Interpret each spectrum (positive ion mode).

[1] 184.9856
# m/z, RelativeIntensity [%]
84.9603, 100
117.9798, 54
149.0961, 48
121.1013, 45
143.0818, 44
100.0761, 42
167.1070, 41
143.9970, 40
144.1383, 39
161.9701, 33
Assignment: No confident match or formula. It comes off at 1649 s.

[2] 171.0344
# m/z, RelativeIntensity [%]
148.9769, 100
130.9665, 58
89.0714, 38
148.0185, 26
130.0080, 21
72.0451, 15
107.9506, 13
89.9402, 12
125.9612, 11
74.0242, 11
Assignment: Unassigned. It comes off at 1650 s.

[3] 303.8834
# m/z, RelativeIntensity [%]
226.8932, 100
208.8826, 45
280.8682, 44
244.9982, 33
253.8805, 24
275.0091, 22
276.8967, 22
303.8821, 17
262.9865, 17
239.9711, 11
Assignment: Likely inorganic or metal-containing ion. (p = 0.65). It comes off at 1652 s.

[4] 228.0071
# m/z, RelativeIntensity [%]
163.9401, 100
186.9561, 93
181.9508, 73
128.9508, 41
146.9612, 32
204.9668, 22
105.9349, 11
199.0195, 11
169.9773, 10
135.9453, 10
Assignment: Likely inorganic or metal-containing ion. (p = 0.80). It comes off at 1652 s.

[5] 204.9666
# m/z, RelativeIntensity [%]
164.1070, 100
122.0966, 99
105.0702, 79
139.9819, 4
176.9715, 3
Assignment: No annotation. It comes off at 1652 s.

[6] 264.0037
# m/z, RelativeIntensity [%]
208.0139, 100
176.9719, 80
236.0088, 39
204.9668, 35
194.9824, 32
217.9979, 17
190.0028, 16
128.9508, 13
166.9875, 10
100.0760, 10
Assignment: Likely inorganic or metal-containing ion. (p = 0.80). It comes off at 1653 s.

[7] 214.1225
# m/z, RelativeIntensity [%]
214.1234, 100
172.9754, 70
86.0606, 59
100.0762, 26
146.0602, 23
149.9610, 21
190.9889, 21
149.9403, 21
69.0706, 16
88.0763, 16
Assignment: Ion formula probably C14H16NO+. The call may need more than this one scan. It comes off at 1654 s.

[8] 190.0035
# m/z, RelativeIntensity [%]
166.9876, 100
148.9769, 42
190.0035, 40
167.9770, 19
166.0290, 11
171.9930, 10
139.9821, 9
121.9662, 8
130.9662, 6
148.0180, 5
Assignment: Likely inorganic or metal-containing ion. (p = 0.80). It comes off at 1657 s.

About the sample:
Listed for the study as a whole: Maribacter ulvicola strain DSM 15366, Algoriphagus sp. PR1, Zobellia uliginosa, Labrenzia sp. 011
Preparation in this study: Cultures in marine broth; SPE extraction eluted with 20, 50 and 100% methanol; analysed by high-resolution ESI LC-MS/MS.
Medium: marine broth
Extract: SPE with methanol steps (20, 50, 100%)
Dataset: SPE extracts of four marine bacteria cultured in marine broth
